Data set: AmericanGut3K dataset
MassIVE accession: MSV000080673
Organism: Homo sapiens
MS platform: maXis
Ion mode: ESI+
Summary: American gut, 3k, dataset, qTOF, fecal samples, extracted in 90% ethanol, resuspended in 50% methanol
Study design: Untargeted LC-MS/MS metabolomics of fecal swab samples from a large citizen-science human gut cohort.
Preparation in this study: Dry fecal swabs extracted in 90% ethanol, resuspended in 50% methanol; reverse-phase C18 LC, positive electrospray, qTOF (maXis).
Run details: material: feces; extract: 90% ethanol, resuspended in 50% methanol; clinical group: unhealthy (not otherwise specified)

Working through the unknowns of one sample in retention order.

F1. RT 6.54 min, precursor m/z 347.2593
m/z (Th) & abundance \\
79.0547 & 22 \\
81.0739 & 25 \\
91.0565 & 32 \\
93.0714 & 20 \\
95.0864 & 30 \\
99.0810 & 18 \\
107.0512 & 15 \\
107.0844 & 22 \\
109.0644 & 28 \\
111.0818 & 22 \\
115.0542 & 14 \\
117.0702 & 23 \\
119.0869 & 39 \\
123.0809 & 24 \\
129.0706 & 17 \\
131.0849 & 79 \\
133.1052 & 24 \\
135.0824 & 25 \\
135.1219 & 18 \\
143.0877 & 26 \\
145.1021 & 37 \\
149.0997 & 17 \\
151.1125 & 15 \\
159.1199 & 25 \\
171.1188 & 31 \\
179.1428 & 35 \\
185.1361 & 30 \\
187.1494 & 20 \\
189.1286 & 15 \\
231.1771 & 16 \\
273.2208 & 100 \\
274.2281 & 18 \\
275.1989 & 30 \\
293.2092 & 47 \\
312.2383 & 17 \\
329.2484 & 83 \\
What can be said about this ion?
Composition C22H35O3+; not identified further.

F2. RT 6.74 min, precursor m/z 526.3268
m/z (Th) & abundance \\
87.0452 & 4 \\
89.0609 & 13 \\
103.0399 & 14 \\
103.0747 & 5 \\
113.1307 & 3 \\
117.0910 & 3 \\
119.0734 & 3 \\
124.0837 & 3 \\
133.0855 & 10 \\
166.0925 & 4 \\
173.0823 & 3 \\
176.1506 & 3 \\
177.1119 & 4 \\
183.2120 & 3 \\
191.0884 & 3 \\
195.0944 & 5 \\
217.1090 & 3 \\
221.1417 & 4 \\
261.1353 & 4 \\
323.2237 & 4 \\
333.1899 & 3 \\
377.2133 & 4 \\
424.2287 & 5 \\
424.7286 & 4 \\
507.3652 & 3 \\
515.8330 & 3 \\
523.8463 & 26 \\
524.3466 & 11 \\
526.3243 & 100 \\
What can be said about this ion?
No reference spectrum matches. Formula: undetermined. Fragments with one fitting formula: 103.0399 C4H7O3+, 89.0609 C4H9O2+, 87.0452 C4H7O2+. Commonly read as 89.0609 (polyethylene glycol unit), though other structures fit.

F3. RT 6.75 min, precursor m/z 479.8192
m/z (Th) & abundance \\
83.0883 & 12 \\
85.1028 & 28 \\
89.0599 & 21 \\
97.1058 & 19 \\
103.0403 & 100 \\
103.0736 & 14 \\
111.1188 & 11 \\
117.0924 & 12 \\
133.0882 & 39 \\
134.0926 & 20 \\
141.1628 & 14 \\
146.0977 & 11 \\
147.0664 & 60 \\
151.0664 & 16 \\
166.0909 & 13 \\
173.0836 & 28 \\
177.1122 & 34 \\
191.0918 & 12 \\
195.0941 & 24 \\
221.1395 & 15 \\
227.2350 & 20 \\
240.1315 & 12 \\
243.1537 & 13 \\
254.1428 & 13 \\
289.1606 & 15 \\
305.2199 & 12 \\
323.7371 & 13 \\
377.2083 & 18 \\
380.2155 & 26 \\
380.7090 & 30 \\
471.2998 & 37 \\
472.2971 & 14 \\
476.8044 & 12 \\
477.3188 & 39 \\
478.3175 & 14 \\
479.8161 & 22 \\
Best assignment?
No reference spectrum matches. Formula: undetermined. Fragments with one fitting formula: 146.0977 C10H12N+, 117.0924 C6H13O2+, 103.0403 C4H7O3+, 89.0599 C4H9O2+. Commonly read as 89.0599 (polyethylene glycol unit), though other structures fit.

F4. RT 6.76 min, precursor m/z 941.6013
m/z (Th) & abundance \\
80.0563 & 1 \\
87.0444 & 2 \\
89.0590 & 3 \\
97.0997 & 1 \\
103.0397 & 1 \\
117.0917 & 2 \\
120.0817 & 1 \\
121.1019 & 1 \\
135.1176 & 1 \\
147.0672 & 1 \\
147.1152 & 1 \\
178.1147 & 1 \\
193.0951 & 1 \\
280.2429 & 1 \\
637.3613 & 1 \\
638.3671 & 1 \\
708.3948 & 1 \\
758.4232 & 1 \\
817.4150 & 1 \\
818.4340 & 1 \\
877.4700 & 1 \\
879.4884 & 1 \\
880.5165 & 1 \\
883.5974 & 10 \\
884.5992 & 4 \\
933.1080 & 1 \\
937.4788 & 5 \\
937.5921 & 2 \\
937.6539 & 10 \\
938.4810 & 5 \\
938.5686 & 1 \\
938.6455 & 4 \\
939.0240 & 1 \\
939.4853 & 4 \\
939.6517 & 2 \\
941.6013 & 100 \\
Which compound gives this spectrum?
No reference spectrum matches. Formula: undetermined. Fragments with one fitting formula: 135.1176 C10H15+, 121.1019 C9H13+, 120.0817 C8H10N+, 103.0397 C4H7O3+, 87.0444 C4H7O2+.

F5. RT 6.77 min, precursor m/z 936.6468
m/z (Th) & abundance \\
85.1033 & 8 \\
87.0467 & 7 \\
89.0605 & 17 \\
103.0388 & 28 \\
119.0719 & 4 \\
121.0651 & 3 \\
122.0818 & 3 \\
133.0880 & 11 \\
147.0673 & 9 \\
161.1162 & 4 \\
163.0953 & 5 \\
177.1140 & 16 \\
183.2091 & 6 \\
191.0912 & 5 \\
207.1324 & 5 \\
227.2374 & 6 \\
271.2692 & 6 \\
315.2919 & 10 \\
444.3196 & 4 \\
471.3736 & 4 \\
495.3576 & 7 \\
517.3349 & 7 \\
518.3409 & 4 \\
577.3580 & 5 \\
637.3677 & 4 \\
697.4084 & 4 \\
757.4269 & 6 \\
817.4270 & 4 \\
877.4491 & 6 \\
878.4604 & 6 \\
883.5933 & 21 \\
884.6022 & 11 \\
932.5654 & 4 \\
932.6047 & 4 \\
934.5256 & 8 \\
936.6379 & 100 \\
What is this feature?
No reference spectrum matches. Formula: undetermined. Fragments with one fitting formula: 122.0818 C4H12NO3+, 103.0388 C4H7O3+, 89.0605 C4H9O2+. Commonly read as 89.0605 (polyethylene glycol unit), though other structures fit.

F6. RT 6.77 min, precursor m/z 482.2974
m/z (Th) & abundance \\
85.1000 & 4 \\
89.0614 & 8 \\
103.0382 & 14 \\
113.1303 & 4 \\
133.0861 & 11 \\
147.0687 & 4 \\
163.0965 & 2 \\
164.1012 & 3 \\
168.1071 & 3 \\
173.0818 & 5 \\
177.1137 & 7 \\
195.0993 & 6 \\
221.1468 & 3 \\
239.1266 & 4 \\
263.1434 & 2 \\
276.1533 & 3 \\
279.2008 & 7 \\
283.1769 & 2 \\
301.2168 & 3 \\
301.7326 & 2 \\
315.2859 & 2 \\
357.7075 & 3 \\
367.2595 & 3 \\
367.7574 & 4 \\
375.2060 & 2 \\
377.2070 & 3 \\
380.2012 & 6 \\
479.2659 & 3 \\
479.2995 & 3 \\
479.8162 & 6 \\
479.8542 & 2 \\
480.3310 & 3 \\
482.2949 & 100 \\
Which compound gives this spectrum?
Ion formula probably C22H44NO10+. This spectrum alone may not be enough to confirm it.

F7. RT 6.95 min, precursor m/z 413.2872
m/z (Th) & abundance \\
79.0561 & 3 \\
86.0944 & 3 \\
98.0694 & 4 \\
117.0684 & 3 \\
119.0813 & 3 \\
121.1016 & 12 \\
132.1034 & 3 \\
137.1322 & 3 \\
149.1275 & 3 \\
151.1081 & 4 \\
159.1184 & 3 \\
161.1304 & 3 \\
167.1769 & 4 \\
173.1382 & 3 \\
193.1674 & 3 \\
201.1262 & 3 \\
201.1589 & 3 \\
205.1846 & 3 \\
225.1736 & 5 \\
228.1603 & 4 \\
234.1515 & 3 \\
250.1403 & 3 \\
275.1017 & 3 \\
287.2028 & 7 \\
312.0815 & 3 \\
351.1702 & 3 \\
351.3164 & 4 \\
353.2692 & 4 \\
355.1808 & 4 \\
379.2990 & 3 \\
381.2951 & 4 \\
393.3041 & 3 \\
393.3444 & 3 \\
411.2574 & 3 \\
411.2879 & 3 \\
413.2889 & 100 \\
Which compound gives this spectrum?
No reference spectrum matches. Formula: undetermined. Neutral losses: C2H4O2 to 353.2692. Fragments with one fitting formula: 159.1184 C12H15+, 151.1081 C5H15N2O3+, 132.1034 C6H14NO2+, 121.1016 C9H13+, 119.0813 C4H11N2O2+.

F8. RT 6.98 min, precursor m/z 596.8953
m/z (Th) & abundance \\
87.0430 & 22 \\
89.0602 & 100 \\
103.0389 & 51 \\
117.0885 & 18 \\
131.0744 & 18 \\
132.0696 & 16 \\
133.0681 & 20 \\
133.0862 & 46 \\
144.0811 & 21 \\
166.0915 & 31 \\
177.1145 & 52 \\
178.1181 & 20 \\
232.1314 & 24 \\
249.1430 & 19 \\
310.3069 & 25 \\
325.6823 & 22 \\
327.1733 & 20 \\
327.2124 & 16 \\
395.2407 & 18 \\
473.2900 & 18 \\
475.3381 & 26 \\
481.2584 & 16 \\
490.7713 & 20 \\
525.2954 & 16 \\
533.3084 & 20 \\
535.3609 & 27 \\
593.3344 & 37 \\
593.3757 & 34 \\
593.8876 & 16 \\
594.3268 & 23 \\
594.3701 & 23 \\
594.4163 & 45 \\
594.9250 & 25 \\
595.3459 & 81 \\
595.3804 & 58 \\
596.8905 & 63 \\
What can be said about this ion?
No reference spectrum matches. Formula: undetermined. Fragments with one fitting formula: 144.0811 C10H10N+, 103.0389 C4H7O3+, 89.0602 C4H9O2+. Commonly read as 89.0602 (polyethylene glycol unit), though other structures fit.

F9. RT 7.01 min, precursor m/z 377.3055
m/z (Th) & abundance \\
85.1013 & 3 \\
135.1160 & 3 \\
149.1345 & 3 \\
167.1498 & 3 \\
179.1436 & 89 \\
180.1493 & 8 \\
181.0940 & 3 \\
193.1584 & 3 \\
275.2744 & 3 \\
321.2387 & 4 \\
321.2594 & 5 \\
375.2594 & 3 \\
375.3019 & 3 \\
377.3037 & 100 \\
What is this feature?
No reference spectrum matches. Candidate ion formulas, none certain: C24H41O3+ 0.68.

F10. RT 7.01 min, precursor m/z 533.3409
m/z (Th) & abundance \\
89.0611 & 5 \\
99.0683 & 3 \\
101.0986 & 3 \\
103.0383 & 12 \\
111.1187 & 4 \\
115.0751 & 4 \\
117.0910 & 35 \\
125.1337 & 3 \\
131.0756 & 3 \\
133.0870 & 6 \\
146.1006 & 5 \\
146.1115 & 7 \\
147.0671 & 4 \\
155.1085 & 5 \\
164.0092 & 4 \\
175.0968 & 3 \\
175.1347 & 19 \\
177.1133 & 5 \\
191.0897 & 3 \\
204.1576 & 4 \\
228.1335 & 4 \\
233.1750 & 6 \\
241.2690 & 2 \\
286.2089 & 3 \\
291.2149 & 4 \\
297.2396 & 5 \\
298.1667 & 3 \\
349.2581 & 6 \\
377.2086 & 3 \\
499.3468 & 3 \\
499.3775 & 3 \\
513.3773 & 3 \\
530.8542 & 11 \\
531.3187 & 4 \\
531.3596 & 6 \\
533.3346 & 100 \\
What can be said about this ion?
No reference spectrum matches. Formula: undetermined. Fragments with one fitting formula: 125.1337 C9H17+, 89.0611 C4H9O2+.

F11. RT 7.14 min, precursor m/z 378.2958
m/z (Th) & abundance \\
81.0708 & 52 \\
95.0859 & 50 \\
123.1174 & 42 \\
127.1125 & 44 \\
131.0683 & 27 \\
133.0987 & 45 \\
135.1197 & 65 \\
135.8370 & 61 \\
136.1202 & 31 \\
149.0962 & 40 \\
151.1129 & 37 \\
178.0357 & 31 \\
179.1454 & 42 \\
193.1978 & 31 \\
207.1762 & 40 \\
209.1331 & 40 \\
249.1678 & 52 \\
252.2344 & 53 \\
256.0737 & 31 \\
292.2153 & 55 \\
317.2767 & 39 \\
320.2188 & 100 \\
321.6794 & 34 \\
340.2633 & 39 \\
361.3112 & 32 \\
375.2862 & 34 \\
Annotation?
Ion formula probably C21H41NNaO3+. Another ion of the same compound would help confirm this.

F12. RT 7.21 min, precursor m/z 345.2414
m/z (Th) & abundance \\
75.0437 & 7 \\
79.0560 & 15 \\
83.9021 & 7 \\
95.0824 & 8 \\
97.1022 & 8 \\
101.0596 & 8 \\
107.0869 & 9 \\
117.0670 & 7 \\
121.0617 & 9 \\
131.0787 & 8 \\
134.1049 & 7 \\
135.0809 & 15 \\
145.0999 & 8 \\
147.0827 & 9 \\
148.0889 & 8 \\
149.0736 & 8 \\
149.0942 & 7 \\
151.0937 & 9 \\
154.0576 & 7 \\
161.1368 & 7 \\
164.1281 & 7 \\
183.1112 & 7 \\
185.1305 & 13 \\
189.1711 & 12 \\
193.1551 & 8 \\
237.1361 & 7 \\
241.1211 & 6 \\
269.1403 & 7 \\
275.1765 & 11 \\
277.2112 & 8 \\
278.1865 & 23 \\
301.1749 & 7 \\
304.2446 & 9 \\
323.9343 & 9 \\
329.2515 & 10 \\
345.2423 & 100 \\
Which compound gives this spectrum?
Ion formula probably C22H33O3+.

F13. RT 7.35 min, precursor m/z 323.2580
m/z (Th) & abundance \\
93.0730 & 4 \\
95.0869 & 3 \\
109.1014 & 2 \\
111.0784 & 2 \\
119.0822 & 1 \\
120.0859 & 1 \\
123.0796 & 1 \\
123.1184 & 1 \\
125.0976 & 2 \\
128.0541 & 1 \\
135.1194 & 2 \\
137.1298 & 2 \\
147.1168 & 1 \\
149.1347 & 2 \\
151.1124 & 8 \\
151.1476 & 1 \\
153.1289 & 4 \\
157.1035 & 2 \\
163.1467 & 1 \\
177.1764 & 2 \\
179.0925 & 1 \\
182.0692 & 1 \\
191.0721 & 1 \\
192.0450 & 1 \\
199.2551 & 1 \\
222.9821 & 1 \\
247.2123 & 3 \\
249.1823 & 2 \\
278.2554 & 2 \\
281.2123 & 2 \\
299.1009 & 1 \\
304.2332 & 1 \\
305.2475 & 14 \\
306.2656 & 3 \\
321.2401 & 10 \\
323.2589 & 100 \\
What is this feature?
Composition C20H35O3+; not identified further.

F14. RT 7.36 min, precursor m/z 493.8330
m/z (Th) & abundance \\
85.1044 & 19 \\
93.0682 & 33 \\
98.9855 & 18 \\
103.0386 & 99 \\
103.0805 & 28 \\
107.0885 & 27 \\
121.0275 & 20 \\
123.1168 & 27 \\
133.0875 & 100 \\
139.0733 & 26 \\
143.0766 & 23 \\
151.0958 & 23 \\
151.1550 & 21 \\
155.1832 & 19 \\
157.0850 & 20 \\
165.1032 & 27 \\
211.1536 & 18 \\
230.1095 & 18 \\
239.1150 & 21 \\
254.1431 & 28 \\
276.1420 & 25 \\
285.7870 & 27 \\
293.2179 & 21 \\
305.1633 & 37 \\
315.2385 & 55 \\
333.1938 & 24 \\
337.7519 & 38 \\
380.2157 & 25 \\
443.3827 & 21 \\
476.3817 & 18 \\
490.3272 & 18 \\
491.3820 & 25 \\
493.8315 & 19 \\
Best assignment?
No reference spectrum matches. Formula: undetermined. Fragments with one fitting formula: 123.1168 C9H15+, 103.0386 C4H7O3+.

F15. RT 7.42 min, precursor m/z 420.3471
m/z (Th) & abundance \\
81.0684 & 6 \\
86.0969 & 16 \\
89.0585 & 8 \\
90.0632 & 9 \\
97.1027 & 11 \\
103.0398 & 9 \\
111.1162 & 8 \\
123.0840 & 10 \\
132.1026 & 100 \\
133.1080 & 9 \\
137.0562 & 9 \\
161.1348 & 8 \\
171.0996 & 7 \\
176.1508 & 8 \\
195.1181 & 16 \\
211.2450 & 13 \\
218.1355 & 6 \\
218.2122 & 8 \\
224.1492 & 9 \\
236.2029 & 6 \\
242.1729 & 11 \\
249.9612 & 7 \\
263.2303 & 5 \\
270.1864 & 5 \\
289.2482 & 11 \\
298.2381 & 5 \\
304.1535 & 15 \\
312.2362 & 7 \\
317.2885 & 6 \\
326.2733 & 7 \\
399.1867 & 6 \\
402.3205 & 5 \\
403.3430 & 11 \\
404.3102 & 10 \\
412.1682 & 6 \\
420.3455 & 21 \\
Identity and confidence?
Likely formula C26H45NO3 ([M+H]+, ion C26H46NO3+). A better scan would help confirm this. Confidence 0.74.
Annotated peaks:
- 86.0969: C5H12N+
- 103.0398: C4H7O3+
- 132.1026: C6H14NO2+
- 195.1181: C15H15+
- 218.2122: C12H28NO2+
- 236.2029: C15H26NO+ (loss of C11H20O2)
- 298.2381: C17H32NO3+ (loss of C9H14)
- 420.3455: precursor

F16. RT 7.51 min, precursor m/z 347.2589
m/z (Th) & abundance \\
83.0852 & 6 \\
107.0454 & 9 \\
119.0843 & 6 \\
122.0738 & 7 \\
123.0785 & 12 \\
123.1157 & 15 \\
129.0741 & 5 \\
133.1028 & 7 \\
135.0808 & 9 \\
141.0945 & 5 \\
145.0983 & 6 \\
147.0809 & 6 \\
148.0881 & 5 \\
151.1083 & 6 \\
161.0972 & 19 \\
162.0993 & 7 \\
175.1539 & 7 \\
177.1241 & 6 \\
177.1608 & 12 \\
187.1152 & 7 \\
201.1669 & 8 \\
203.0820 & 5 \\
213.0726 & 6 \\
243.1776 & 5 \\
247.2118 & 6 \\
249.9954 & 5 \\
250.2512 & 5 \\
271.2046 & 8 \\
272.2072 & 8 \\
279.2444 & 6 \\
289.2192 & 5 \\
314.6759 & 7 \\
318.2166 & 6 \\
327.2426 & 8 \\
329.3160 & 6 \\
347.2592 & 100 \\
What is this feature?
Ion formula probably C22H35O3+.
